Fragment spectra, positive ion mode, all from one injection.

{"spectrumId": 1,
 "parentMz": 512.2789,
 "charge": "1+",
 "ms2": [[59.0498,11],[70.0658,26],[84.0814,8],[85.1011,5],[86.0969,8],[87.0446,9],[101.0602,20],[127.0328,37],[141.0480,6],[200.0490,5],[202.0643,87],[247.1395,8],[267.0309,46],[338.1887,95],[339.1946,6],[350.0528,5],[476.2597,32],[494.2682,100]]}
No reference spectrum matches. No confident formula. Neutral losses: 2 H2O to 476.2597. Small ions: 101.0602 C5H9O2+, 87.0446 C4H7O2+, 86.0969 C5H12N+, 84.0814 C5H10N+, 70.0658 C4H8N+, 59.0498 C3H7O+. Often a marker: 70.0658 (proline immonium); isomers are possible. RT 1.9 min.

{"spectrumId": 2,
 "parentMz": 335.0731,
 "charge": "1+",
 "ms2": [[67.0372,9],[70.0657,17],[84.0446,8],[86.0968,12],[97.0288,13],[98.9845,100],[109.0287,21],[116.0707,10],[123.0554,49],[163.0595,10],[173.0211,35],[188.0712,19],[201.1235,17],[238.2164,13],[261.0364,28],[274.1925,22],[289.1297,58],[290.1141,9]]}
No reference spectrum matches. No confident formula. Neutral losses: C6H10O5 to 173.0211. Small ions: 123.0554 C6H7N2O+, 116.0707 C5H10NO2+, 109.0287 C6H5O2+, 97.0288 C5H5O2+, 86.0968 C5H12N+, 84.0446 C4H6NO+, 70.0657 C4H8N+. Often a marker: 70.0657 (proline immonium); isomers are possible. RT 1.8 min.

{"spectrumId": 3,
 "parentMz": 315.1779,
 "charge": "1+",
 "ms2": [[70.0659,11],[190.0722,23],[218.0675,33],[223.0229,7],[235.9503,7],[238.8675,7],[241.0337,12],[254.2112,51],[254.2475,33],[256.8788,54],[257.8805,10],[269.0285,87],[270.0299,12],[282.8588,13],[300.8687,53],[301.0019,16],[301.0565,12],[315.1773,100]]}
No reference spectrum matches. No confident formula. Small ions: 70.0659 C4H8N+. RT 2.3 min.

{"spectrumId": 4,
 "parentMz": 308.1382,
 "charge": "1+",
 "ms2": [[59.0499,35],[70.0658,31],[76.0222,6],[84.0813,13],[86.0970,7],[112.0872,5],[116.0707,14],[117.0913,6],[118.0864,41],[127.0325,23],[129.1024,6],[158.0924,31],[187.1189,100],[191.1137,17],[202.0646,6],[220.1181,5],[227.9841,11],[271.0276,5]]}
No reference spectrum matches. No confident formula. Small ions: 158.0924 C6H12N3O2+, 129.1024 C6H13N2O+, 118.0864 C5H12NO2+, 117.0913 C6H13O2+, 116.0707 C5H10NO2+, 112.0872 C5H10N3+, 86.0970 C5H12N+, 84.0813 C5H10N+, 70.0658 C4H8N+. Often a marker: 70.0658 (proline immonium); isomers are possible. RT 1.1 min.

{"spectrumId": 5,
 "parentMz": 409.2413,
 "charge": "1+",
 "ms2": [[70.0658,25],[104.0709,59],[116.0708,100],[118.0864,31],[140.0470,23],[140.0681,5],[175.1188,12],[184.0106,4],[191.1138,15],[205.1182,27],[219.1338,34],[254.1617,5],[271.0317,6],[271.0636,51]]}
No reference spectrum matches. No confident formula. Small ions: 118.0864 C5H12NO2+, 116.0708 C5H10NO2+, 104.0709 C4H10NO2+, 70.0658 C4H8N+. Often a marker: 70.0658 (proline immonium); isomers are possible. RT 0.8 min.

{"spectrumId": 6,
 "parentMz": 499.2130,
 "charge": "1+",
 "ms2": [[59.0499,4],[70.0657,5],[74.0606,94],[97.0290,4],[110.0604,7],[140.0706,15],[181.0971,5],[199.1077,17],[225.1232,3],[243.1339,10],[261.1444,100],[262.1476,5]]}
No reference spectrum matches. Candidate ion formulas, none certain: C19H35N2O13+ (score 0.57, explains 91%). Top candidate: [M+H]+ of C19H34N2O13. Under C19H35N2O13+: peaks explained: 261.1444 C11H21N2O5+, 243.1339 C11H19N2O4+, 199.1077 C9H15N2O3+, 181.0971 C9H13N2O2+, 140.0706 C7H10NO2+, 110.0604 C6H8NO+, 97.0290 C5H5O2+, 74.0606 C3H8NO+, 70.0657 C4H8N+. RT 1.1 min.

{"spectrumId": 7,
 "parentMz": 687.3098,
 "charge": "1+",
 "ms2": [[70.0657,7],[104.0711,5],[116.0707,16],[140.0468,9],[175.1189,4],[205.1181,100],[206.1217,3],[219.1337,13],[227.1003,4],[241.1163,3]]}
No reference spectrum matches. No confident formula. Small ions: 116.0707 C5H10NO2+, 104.0711 C4H10NO2+, 70.0657 C4H8N+. RT 0.9 min.

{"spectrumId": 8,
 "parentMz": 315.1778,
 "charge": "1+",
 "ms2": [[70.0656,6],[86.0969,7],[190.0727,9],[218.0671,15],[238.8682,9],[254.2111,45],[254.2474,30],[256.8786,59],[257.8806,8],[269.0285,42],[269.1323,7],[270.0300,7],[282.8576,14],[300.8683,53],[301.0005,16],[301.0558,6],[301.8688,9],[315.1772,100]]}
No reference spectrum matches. No confident formula. Small ions: 86.0969 C5H12N+, 70.0656 C4H8N+. RT 3.1 min.

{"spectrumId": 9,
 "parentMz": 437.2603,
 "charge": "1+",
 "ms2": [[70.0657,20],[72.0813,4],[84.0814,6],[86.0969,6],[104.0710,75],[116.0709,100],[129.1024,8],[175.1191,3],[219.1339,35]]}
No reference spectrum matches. Candidate ion formulas, none certain: C18H37N4O8+ (score 0.38, explains 94%). Small ions: 129.1024 C6H13N2O+, 116.0709 C5H10NO2+, 104.0710 C4H10NO2+, 86.0969 C5H12N+, 84.0814 C5H10N+, 70.0657 C4H8N+. Often a marker: 70.0657 (proline immonium); isomers are possible. RT 0.9 min.

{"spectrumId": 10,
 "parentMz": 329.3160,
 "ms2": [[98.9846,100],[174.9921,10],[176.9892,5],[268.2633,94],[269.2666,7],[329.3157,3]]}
Ion formula probably C19H41N2O2+. A better scan would help confirm this. Some main peaks are unassigned, so the spectrum may be mixed. RT 3.1 min.

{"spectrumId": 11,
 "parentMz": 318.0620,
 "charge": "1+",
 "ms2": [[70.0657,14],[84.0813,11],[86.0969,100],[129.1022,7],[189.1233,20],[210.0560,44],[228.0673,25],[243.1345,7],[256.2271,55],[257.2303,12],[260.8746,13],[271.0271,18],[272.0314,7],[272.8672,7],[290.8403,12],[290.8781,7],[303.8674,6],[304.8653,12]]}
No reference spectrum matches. No confident formula. Small ions: 86.0969 C5H12N+, 84.0813 C5H10N+, 70.0657 C4H8N+. Often a marker: 86.0969 (leucine or isoleucine immonium); isomers are possible. RT 2.2 min.

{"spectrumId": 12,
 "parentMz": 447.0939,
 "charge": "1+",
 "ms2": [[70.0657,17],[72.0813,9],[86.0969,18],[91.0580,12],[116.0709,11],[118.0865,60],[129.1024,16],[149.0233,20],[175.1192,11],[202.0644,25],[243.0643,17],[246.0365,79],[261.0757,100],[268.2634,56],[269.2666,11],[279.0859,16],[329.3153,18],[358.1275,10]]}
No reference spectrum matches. Candidate ion formulas, none certain: C12H24N4O10PS+ (score 0.09, explains 81%). Small ions: 149.0233 C8H5O3+, 129.1024 C6H13N2O+, 118.0865 C5H12NO2+, 116.0709 C5H10NO2+, 86.0969 C5H12N+, 72.0813 C4H10N+, 70.0657 C4H8N+. Often a marker: 149.0233 (phthalate), 86.0969 (leucine or isoleucine immonium), 70.0657 (proline immonium); isomers are possible. RT 1.0 min.

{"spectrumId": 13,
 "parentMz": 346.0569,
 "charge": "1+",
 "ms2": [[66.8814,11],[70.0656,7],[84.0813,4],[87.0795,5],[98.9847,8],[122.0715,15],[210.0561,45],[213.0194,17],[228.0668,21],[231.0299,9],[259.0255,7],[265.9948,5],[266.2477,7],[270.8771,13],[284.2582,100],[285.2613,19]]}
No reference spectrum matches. No confident formula. Small ions: 122.0715 C6H8N3+, 70.0656 C4H8N+. RT 3.1 min.

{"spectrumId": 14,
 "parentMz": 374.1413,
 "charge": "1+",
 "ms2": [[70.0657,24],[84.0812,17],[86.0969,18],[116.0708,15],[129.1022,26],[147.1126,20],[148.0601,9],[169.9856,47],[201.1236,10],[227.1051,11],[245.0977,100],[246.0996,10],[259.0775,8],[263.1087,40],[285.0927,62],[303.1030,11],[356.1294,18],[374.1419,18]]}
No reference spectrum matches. No confident formula. Small ions: 129.1022 C6H13N2O+, 116.0708 C5H10NO2+, 86.0969 C5H12N+, 84.0812 C5H10N+, 70.0657 C4H8N+. Often a marker: 86.0969 (leucine or isoleucine immonium), 84.0812 (lysine or pipecolate immonium), 70.0657 (proline immonium); isomers are possible. RT 0.9 min.

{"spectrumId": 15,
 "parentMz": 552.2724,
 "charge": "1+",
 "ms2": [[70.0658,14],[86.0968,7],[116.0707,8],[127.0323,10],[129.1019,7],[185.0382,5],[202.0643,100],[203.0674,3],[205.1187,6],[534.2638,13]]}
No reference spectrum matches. Candidate ion formulas, none certain: C27H42N3O7S+ (score 0.25, explains 89%). Neutral losses: H2O to 534.2638. Small ions: 116.0707 C5H10NO2+, 86.0968 C5H12N+, 70.0658 C4H8N+. RT 1.1 min.

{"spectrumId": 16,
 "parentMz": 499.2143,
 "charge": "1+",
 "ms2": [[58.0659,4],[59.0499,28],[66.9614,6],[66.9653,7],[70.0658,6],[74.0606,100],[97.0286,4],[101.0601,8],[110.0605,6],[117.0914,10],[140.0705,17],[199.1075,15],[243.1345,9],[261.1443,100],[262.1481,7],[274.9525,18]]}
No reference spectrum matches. No confident formula. Small ions: 117.0914 C6H13O2+, 110.0605 C6H8NO+, 101.0601 C5H9O2+, 74.0606 C3H8NO+, 70.0658 C4H8N+. RT 3.1 min.

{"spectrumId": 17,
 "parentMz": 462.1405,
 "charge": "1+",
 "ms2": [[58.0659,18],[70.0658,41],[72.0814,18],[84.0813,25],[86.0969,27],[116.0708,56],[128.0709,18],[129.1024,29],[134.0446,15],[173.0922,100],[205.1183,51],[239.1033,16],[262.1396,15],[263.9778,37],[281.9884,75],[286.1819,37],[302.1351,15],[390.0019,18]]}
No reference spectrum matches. Candidate ion formulas, none certain: C16H30KN3O8P+ (score 0.14, explains 83%). Small ions: 173.0922 C7H13N2O3+, 129.1024 C6H13N2O+, 128.0709 C6H10NO2+, 116.0708 C5H10NO2+, 86.0969 C5H12N+, 84.0813 C5H10N+, 72.0814 C4H10N+, 70.0658 C4H8N+. Often a marker: 86.0969 (leucine or isoleucine immonium), 84.0813 (lysine or pipecolate immonium), 70.0658 (proline immonium); isomers are possible. RT 1.2 min.

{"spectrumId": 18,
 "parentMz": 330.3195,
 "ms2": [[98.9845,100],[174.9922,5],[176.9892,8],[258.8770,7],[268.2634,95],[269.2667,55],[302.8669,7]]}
Ion formula probably C19H41N2O2+. What was isolated is the M+1 isotope of that ion. RT 3.2 min.

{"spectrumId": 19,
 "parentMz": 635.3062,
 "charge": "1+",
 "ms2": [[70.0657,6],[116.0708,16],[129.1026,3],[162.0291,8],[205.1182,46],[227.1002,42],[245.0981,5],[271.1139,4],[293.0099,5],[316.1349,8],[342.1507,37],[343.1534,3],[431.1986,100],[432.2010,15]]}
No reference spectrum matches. No confident formula. Small ions: 116.0708 C5H10NO2+, 70.0657 C4H8N+. RT 0.9 min.

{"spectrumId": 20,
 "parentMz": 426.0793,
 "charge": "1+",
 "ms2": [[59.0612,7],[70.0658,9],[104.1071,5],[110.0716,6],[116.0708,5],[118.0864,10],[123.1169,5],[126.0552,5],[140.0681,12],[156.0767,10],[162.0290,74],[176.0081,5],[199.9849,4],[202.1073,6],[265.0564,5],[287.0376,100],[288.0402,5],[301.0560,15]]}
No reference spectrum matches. No confident formula. Small ions: 156.0767 C6H10N3O2+, 118.0864 C5H12NO2+, 110.0716 C5H8N3+, 104.1071 C5H14NO+, 70.0658 C4H8N+. RT 0.8 min.

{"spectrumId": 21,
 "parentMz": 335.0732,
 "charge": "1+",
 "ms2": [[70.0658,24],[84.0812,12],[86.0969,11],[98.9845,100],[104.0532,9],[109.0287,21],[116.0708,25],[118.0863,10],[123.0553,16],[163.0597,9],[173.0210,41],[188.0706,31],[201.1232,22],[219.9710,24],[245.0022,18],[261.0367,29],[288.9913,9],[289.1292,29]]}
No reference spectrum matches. No confident formula. Neutral losses: C6H10O5 to 173.0210. Small ions: 123.0553 C6H7N2O+, 118.0863 C5H12NO2+, 116.0708 C5H10NO2+, 109.0287 C6H5O2+, 86.0969 C5H12N+, 84.0812 C5H10N+, 70.0658 C4H8N+. Often a marker: 70.0658 (proline immonium); isomers are possible. RT 1.1 min.

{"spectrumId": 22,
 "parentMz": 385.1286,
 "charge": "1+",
 "ms2": [[59.0500,50,"C3H7O+"],[59.0612,59,"C2H7N2+"],[70.0658,14,"C4H8N+"],[86.0968,5,"C5H12N+"],[88.0221,8,"C3H6NS+"],[110.0719,7,"C5H8N3+"],[117.0911,14,"C6H13O2+"],[127.0327,7,"C5H7N2S+"],[134.0271,100,"C4H8NO2S+"],[136.0618,93],[250.0755,5],[251.1029,5,"C12H15N2O4+"],[252.0729,12,"C9H10N5O4+"],[267.0317,17,"C10H9N3O4S+•"],[276.8707,7],[286.9860,6],[311.9627,5],[325.8832,6]]}
Tentatively S-adenosylhomocysteine, Nc1ncnc2c1ncn2C1OC(CSCCC(N)C(=O)O)C(O)C1O (C14H20N6O5S, [M+H]+). RT 1.5 min.
Chance of each structure for C14H20N6O5S [M+H]+: 0.62 S-adenosylhomocysteine, Nc1ncnc2c1ncn2C1OC(CSCCC(N)C(=O)O)C(O)C1O | 0.38 none of these

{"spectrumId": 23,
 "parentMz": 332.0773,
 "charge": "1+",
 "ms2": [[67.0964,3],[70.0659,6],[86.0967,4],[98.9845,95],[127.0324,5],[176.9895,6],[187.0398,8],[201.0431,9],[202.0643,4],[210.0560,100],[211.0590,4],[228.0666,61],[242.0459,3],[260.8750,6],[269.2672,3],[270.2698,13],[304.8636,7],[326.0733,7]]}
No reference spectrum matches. Candidate ion formulas, none certain: C11H19NNaO7S+ (score 0.26, explains 64%). RT 2.3 min.

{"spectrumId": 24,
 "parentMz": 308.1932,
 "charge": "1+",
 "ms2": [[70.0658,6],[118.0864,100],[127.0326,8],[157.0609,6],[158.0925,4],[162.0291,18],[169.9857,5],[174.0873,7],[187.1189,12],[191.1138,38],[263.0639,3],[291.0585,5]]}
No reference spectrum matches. No confident formula. Small ions: 174.0873 C6H12N3O3+, 157.0609 C6H9N2O3+, 118.0864 C5H12NO2+, 70.0658 C4H8N+. RT 0.8 min.

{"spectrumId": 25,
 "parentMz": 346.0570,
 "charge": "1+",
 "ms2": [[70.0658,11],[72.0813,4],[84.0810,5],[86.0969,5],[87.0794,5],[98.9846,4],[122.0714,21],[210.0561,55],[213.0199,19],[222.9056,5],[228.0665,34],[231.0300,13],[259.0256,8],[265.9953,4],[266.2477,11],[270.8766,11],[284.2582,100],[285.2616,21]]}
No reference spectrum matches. No confident formula. Small ions: 122.0714 C6H8N3+, 84.0810 C5H10N+, 70.0658 C4H8N+. RT 2.5 min.

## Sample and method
Organism or sample type: Bathymodiolus puteoserpentis
Instrument: Q Exactive
Preparation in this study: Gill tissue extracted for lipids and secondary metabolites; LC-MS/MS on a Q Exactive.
Study design: Gill tissue from different Bathymodiolus mussel species was extracted to profile lipids and secondary metabolites by LC-MS/MS. The design compares species, with several individuals per species.
Run details: material: gill tissue
Title: Bathymodiolus comp
